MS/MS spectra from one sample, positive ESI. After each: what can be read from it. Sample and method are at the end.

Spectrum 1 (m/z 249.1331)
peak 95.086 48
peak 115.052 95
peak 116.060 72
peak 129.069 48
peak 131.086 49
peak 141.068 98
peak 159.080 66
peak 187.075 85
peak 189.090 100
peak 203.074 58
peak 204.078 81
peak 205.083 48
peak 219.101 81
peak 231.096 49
Composition C11H21O6+; not identified further. This scan alone may not settle the call. Observed at 2.6 min.

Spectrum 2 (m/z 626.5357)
peak 243.157 6 = C13H23O4+
peak 265.168 5
peak 277.216 8 = C18H29O2+
peak 281.139 5
peak 283.262 100 = C18H35O2+
peak 283.303 5
peak 283.330 5
peak 284.266 8
peak 285.265 8
peak 415.339 7 = C24H47O5+
peak 545.400 16
peak 546.401 8
peak 609.454 24
peak 611.457 7
Ion formula probably C37H72NO6+. Observed at 7.6 min.

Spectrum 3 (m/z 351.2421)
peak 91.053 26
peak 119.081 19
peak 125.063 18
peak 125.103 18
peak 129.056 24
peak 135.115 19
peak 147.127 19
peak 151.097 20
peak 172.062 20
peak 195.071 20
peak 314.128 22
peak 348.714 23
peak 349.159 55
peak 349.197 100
Ion formula probably C23H31N2O+. Observed at 3.7 min.

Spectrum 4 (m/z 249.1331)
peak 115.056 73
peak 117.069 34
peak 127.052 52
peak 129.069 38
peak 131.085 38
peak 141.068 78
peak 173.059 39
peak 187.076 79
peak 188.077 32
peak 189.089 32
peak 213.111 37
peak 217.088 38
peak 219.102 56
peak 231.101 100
Composition C11H21O6+; not identified further. This scan alone may not settle the call. Observed at 2.6 min.

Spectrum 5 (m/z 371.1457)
peak 105.034 100 = C7H5O+
peak 106.037 6
peak 163.075 80 = C10H11O2+
peak 164.080 6
peak 191.010 4
peak 206.991 5
peak 235.005 5
peak 253.017 6
peak 293.041 6
peak 295.045 7
peak 309.099 7
peak 310.094 8
peak 369.111 5
peak 369.146 6
Ion formula probably C21H23O6+. This scan alone may not settle the call. Observed at 6.1 min.

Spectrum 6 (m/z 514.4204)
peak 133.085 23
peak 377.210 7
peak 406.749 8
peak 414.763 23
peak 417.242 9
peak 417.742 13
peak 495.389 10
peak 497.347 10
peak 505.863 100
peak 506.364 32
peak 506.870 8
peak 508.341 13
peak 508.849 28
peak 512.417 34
Ion formula probably C26H58NO8+. What was isolated is the M+2 isotope of that ion. Observed at 6.6 min.

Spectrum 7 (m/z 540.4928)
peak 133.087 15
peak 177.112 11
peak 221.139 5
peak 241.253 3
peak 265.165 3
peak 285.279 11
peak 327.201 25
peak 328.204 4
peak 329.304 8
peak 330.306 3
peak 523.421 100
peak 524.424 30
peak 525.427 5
Ion formula probably C33H66NO4+. Some main peaks are unassigned, so the spectrum may be mixed. Observed at 7.3 min.

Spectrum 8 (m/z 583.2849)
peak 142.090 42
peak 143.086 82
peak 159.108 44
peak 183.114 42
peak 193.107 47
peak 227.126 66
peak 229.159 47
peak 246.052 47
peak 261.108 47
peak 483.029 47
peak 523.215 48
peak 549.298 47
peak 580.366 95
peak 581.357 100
Ion formula probably C38H40NaO4+. This ion alone may not settle the call. Observed at 4.5 min.

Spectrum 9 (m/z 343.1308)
peak 105.032 82
peak 106.038 9
peak 108.025 6
peak 110.040 7
peak 155.072 7
peak 163.076 96 = C10H11O2+ loss of C3H13N2NaO3S
peak 164.077 7
peak 181.050 100
peak 182.051 14
peak 199.059 9
peak 220.092 7 = C10H15NNaO3+ loss of C3H9NO2S
peak 253.145 7
peak 325.092 16
peak 341.193 13
Ion formula probably C13H24N2NaO5S+. The call may need more than this one scan. Observed at 2.8 min.

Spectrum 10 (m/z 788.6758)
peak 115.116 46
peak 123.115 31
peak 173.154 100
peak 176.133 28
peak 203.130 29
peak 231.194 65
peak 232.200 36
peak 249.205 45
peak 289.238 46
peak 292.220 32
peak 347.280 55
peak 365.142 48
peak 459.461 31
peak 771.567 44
Ion formula probably C49H90NO6+. Observed at 7.4 min.

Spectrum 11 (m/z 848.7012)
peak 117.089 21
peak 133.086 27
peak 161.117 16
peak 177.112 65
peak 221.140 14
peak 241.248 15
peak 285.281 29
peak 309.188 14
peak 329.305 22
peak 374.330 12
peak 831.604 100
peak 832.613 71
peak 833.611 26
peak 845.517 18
Ion formula probably C46H94N3O10+. This ion alone may not settle the call. Observed at 7.2 min.

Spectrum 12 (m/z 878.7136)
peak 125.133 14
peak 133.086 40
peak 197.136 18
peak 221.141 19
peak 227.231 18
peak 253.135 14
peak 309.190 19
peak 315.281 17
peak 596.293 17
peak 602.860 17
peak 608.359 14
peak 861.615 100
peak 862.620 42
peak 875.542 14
Ion formula probably C56H96NO6+. This scan alone may not settle the call. Observed at 6.6 min.

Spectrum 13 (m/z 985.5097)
peak 119.088 60
peak 131.089 39
peak 133.101 60 = C10H13+
peak 149.091 43 = C8H14NaO+
peak 167.094 42
peak 196.119 60
peak 206.099 63
peak 221.130 52
peak 363.233 42
peak 565.284 48
peak 625.296 100
peak 686.318 51
peak 745.347 42 = C39H53O14+
peak 981.466 46
Ion formula probably C51H78NaO17+. This ion alone may not settle the call. Observed at 5.8 min.

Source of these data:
Organism: Homo sapiens
MS platform: maXis
Preparation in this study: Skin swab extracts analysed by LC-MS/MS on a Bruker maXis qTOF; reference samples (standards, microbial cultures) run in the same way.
Material: skin swab
Study: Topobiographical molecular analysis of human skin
